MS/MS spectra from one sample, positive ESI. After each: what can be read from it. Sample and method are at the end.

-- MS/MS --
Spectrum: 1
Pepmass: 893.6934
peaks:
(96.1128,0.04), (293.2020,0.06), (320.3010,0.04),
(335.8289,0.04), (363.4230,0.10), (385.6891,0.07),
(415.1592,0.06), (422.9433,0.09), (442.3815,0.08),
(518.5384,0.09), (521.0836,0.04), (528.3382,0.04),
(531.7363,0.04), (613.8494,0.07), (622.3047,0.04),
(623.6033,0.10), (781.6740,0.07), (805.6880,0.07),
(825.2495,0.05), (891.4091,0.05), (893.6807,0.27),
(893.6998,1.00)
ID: Ion formula probably C55H98KO6+. This ion alone may not settle the call. Retention 8.8 min. Collision energy 10.

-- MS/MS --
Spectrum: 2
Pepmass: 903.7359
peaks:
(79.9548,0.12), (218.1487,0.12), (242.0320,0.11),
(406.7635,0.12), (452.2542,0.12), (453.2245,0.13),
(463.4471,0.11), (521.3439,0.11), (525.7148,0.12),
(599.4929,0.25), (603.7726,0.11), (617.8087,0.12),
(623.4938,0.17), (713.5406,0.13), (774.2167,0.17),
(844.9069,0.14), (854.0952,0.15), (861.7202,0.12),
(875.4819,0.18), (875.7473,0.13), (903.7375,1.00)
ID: Ion formula probably C57H100NaO6+. This ion alone may not settle the call. Retention 8.8 min. Collision energy 10.

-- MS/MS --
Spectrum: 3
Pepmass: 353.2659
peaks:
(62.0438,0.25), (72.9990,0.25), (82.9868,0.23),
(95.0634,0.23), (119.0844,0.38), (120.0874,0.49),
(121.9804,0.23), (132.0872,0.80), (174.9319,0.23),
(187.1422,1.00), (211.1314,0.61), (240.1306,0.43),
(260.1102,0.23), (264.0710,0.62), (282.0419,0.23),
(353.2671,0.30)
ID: Composition C21H37O4+; not identified further. A better scan would help confirm this. Much of the strong signal is not assigned to this ion. Retention 8.8 min. Collision energy 10.

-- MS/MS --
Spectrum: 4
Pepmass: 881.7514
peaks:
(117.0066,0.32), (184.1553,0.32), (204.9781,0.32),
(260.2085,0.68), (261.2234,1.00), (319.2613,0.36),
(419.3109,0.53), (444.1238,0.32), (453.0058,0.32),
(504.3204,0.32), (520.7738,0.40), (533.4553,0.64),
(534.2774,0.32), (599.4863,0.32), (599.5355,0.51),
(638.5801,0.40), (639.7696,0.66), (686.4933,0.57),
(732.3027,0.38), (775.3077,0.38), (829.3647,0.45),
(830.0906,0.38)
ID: Ion formula probably C57H101O6+. This ion alone may not settle the call. Much of the strong signal is not assigned to this ion. Retention 8.8 min. Collision energy 10.

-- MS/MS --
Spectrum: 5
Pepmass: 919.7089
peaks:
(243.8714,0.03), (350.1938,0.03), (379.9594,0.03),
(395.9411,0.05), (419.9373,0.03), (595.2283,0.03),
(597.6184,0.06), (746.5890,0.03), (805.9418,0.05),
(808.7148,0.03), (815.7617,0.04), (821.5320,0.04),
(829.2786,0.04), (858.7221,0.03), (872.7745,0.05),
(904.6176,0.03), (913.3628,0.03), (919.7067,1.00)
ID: Ion formula probably C57H100KO6+. This ion alone may not settle the call. Retention 8.8 min. Collision energy 10.

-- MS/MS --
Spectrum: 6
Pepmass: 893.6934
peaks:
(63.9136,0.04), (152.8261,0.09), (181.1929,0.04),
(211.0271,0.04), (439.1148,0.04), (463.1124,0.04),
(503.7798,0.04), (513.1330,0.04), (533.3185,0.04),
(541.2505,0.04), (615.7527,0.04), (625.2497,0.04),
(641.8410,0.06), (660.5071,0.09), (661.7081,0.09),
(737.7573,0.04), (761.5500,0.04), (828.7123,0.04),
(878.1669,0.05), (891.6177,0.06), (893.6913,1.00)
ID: Ion formula probably C55H98KO6+. This ion alone may not settle the call. Retention 8.8 min. Collision energy 10.

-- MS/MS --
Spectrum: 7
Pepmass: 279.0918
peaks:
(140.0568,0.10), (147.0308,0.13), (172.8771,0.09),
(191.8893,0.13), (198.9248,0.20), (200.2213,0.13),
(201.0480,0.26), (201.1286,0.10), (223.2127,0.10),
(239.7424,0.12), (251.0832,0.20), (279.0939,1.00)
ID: Composition C18H16OP+; not identified further. A better scan would help confirm this. Retention 8.8 min. Collision energy 10.

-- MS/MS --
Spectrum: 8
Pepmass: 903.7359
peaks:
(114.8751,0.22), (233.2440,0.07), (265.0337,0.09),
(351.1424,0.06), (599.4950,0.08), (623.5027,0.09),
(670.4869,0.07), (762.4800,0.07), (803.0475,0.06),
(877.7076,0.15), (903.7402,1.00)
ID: Ion formula probably C57H100NaO6+. This ion alone may not settle the call. Retention 8.8 min. Collision energy 10.

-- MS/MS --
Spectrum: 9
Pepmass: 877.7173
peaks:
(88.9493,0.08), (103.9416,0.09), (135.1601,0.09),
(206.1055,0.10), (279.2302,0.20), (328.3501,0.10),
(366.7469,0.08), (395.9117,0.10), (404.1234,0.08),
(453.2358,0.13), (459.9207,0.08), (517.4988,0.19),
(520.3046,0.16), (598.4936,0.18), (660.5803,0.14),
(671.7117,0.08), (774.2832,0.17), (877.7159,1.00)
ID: Ion formula probably C55H98NaO6+. This ion alone may not settle the call. Retention 8.8 min. Collision energy 10.

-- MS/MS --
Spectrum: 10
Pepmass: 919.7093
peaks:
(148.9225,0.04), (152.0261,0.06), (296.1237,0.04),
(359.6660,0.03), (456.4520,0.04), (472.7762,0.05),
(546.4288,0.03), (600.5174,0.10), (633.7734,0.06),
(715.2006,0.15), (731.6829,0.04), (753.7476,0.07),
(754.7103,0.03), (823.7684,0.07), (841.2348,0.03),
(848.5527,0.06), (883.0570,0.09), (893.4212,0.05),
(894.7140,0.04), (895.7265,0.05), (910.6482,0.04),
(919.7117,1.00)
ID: Composition C57H100KO6+; not identified further. This ion alone may not settle the call. Retention 8.8 min. Collision energy 10.

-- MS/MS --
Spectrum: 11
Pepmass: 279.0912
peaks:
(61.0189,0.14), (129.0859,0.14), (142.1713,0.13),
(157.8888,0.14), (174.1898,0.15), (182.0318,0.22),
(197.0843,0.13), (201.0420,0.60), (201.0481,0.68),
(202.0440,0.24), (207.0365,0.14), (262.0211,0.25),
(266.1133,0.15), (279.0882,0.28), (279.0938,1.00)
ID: Composition C18H16OP+; not identified further. A better scan would help confirm this. Retention 8.8 min. Collision energy 10.

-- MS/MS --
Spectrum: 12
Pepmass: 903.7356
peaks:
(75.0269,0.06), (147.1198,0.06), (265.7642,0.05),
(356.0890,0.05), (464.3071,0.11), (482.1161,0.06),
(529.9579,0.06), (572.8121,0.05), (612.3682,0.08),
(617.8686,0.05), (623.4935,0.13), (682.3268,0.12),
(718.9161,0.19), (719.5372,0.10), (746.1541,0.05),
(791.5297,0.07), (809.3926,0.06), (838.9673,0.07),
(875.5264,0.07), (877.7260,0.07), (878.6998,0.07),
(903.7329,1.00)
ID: Ion formula probably C57H100NaO6+. This ion alone may not settle the call. Retention 8.8 min. Collision energy 10.

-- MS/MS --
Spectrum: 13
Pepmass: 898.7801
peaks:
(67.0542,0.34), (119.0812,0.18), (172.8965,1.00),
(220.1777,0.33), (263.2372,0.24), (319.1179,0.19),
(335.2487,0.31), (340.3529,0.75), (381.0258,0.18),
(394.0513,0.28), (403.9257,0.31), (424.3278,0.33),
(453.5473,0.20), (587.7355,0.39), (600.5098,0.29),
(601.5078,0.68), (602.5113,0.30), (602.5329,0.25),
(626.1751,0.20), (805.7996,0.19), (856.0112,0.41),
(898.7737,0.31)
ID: Ion formula probably C57H104NO6+. Much of the strong signal is not assigned to this ion. Retention 8.8 min. Collision energy 10.

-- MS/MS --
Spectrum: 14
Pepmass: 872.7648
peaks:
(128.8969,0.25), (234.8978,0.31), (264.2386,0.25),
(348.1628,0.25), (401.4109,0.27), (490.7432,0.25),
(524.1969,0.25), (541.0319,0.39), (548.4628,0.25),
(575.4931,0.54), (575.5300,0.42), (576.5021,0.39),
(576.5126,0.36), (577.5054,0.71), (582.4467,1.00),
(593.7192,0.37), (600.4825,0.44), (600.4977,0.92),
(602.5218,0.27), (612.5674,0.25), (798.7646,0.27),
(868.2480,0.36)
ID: Ion formula probably C55H102NO6+. Retention 8.8 min. Collision energy 10.

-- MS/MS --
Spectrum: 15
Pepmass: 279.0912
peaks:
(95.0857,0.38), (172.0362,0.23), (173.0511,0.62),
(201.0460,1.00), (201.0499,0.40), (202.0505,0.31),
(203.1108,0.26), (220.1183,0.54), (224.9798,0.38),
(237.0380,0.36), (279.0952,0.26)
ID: [M+H]+ of C18H15OP; best candidate, uncertain: Triphenylphosphine oxide, O=P(c1ccccc1)(c1ccccc1)c1ccccc1. Retention 8.8 min. Collision energy 10.

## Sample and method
Instrument: Waters SYNAPT G2-S
